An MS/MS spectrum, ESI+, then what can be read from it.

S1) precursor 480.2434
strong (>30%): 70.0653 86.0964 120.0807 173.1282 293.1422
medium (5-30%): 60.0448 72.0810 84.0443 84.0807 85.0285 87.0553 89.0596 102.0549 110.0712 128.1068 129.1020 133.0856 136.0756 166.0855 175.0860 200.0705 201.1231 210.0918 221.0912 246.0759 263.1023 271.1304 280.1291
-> By mass alone: 173.1282 C8H17N2O2+, 136.0756 C8H10NO+, 129.1020 C6H13N2O+, 128.1068 C7H14NO+, 120.0807 C8H10N+, 110.0712 C5H8N3+, 102.0549 C4H8NO2+, 89.0596 C4H9O2+, 87.0553 C3H7N2O+, 86.0964 C5H12N+, 85.0285 C4H5O2+, 84.0807 C5H10N+, 84.0443 C4H6NO+, 72.0810 C4H10N+, 70.0653 C4H8N+, 60.0448 C2H6NO+. It comes off at 3.0 min.

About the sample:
Sample origin: Homo sapiens
Instrument: Q Exactive
Study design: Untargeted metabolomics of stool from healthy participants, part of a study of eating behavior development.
Method: C18 RP-UHPLC, Q Exactive, positive mode
Extract: ethanol-water (9:1)
Material: stool
Clinical group: healthy
Data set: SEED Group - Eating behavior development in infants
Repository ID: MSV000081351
